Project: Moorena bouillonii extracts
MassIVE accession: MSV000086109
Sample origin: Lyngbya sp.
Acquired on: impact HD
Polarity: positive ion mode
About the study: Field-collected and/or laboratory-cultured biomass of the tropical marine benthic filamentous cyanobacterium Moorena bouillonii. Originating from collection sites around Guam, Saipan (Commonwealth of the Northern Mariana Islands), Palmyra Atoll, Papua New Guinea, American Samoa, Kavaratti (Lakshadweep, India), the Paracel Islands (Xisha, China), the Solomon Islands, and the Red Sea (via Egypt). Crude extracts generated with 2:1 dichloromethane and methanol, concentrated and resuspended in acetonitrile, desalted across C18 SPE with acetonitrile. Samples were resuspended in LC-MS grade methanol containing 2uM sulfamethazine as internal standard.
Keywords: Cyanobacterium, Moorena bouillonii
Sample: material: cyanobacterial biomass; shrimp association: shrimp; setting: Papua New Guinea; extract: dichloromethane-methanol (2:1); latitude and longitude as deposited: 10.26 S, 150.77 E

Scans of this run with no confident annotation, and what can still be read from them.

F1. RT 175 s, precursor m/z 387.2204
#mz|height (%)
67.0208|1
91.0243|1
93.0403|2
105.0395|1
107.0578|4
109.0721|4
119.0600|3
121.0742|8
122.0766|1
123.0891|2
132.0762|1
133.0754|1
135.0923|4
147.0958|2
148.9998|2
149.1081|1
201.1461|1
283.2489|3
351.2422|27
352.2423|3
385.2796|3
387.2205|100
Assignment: Neutral losses: HCl to 351.2422. By mass alone: 135.0923 C8H11N2+, 133.0754 C8H9N2+, 119.0600 C7H7N2+.

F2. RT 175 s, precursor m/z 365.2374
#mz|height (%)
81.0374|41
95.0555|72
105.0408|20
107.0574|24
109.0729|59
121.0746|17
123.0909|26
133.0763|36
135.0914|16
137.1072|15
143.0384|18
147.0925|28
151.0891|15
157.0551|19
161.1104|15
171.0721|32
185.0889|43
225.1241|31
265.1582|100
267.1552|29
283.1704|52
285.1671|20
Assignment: By mass alone: 137.1072 C8H13N2+, 135.0914 C8H11N2+, 133.0763 C8H9N2+.

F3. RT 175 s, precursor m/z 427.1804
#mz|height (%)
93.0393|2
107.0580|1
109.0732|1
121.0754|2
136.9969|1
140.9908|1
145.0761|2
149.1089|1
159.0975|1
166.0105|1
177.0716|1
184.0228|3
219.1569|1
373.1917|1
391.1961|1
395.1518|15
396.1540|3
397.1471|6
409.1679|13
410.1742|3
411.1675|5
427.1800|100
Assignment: Neutral losses: H2O to 409.1679. By mass alone: 145.0761 C9H9N2+, 121.0754 C7H9N2+.

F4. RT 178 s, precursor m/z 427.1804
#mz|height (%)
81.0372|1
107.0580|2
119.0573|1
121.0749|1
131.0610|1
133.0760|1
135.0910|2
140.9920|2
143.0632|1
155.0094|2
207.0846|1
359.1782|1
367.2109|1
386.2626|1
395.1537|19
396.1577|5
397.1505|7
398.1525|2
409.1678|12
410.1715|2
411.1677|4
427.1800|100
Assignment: Neutral losses: CH4O to 395.1537. By mass alone: 135.0910 C8H11N2+, 133.0760 C8H9N2+.

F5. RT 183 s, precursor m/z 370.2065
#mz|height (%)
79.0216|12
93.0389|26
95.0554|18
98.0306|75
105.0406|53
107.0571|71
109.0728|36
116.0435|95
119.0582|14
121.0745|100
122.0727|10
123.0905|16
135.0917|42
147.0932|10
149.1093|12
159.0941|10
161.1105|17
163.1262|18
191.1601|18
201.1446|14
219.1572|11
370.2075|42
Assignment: By mass alone: 135.0917 C8H11N2+.

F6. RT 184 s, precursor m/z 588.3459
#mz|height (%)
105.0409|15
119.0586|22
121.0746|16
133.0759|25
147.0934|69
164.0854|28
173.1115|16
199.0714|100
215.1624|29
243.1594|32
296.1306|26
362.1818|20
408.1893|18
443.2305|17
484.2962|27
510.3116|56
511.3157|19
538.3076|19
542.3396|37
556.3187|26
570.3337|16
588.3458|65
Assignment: Neutral losses: H2O to 570.3337, CH4O to 556.3187, CH2O2 to 542.3396. By mass alone: 133.0759 C8H9N2+.

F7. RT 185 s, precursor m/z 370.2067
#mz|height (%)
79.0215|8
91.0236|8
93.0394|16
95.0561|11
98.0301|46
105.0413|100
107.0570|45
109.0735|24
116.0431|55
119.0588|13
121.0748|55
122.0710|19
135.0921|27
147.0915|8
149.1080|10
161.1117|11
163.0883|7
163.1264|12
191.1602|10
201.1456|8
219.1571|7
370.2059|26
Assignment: By mass alone: 149.1080 C9H13N2+, 147.0915 C9H11N2+, 135.0921 C8H11N2+, 122.0710 C6H8N3+.

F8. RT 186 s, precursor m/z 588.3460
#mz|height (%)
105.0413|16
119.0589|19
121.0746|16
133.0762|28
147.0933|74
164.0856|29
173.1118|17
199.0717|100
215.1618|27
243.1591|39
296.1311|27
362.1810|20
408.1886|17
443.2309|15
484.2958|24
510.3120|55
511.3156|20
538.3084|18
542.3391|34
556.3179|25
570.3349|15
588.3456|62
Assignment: Neutral losses: H2O to 570.3349, CH4O to 556.3179, CH2O2 to 542.3391. By mass alone: 133.0762 C8H9N2+.

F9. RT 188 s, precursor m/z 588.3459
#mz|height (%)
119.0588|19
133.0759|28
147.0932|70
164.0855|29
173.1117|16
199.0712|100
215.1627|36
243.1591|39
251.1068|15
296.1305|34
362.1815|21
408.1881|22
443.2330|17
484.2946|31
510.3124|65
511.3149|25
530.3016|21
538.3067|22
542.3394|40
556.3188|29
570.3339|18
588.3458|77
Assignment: Neutral losses: H2O to 570.3339, CH4O to 556.3188, CH2O2 to 542.3394. By mass alone: 133.0759 C8H9N2+.

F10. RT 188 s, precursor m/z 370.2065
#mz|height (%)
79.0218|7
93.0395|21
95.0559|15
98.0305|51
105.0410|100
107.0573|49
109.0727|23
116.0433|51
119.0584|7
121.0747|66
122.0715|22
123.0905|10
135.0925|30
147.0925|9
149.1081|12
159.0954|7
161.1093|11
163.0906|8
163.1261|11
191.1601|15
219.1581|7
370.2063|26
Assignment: By mass alone: 122.0715 C6H8N3+.

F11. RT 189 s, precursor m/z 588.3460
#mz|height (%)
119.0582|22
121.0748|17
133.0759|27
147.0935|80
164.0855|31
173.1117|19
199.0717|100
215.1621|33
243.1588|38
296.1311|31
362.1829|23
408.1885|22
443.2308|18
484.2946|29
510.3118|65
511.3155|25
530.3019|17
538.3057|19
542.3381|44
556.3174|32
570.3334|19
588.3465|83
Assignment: Neutral losses: H2O to 570.3334, CH4O to 556.3174, CH2O2 to 542.3381. By mass alone: 133.0759 C8H9N2+.

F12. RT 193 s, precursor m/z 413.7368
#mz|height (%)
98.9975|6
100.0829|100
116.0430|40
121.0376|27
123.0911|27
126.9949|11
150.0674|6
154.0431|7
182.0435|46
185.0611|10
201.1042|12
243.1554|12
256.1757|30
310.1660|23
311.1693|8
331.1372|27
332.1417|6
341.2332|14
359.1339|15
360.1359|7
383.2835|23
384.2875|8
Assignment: By mass alone: 123.0911 C7H11N2+.

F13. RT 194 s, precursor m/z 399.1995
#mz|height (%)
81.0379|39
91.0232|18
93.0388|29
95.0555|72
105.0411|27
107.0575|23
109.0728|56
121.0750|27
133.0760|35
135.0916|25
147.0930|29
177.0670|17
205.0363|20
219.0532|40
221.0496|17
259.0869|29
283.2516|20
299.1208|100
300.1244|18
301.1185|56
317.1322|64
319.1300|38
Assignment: By mass alone: 135.0916 C8H11N2+, 133.0760 C8H9N2+.

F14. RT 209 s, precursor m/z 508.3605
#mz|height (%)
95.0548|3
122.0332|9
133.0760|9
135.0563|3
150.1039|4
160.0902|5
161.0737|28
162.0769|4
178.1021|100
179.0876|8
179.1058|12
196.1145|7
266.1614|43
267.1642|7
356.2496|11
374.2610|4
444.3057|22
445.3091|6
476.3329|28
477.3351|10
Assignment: Neutral losses: CH4O to 476.3329. By mass alone: 133.0760 C8H9N2+.

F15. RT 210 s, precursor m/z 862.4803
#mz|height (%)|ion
140.0840|3|
166.0091|1|
184.0229|2|
185.0251|1|
200.1107|1|C10H18NOS+
210.1299|1|
212.0568|7|
213.0595|3|
224.1462|3|C13H22NS+
386.2587|1|
399.1548|3|
484.1866|1|
530.3433|2|
589.2300|2|C26H38N4NaO8S+
593.2764|7|C30H42N4NaO5S+
594.2784|2|
708.3421|5|
709.3510|3|
710.3549|1|
859.6078|1|
860.6118|1|
862.4803|100|C45H69N5NaO8S+ precursor
Assignment: Tentative composition C45H69N5NaO8S+. This scan alone may not settle the call. (p = 0.60)

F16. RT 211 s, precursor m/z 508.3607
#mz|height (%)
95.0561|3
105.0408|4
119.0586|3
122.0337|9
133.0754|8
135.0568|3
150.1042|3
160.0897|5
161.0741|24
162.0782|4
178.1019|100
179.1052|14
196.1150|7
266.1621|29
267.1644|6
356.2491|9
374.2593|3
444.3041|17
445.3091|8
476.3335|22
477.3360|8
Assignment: Neutral losses: CH4O to 476.3335. By mass alone: 133.0754 C8H9N2+.

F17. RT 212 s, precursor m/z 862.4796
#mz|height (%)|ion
140.0815|1|C6H10N3O+
212.0566|3|C10H6N5O+
224.1464|5|C13H22NS+
226.0742|4|
370.2244|2|
406.2051|25|
407.2065|5|
408.2036|7|
409.2002|2|
442.1819|8|
443.2392|3|
444.1811|4|
531.2599|2|
593.2804|8|C32H41N4O5S+
594.2780|2|C30H41N3NaO8+
619.3605|1|
708.3433|8|C37H50N5O7S+
709.3569|2|
710.3399|1|
859.6161|5|
860.6193|3|
862.4794|100|C45H69N5NaO8S+ precursor
Assignment: Tentative composition C45H69N5NaO8S+. This scan alone may not settle the call. (p = 0.59)

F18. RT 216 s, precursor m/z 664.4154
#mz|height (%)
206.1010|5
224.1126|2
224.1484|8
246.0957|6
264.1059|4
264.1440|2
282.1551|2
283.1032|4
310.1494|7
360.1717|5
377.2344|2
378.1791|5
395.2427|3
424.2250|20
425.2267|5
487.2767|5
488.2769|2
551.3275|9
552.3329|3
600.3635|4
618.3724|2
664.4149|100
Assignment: Neutral losses: C2H6O to 618.3724.

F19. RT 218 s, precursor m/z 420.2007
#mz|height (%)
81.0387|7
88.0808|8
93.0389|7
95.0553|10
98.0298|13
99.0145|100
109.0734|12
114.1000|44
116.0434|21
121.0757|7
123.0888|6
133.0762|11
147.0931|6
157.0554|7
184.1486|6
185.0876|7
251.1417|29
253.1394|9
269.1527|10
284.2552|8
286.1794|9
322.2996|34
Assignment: By mass alone: 133.0762 C8H9N2+, 121.0757 C7H9N2+.

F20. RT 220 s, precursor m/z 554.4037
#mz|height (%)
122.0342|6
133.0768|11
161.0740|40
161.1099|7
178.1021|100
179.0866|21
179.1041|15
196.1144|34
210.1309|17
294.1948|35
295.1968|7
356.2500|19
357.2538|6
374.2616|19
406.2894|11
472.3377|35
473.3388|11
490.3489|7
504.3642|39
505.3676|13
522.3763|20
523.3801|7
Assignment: Neutral losses: CH4O to 522.3763.

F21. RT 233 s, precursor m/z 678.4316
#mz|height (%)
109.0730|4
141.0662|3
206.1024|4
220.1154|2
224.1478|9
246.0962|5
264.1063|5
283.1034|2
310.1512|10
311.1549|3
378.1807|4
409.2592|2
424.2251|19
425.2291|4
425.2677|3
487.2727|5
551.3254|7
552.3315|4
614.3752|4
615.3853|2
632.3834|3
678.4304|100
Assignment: By mass alone: 141.0662 C6H9N2O2+.

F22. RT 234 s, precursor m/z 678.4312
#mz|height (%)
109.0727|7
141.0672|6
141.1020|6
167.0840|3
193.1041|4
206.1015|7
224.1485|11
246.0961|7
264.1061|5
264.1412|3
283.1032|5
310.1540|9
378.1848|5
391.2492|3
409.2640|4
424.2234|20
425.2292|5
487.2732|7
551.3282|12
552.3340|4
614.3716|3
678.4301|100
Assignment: By mass alone: 141.1020 C7H13N2O+.
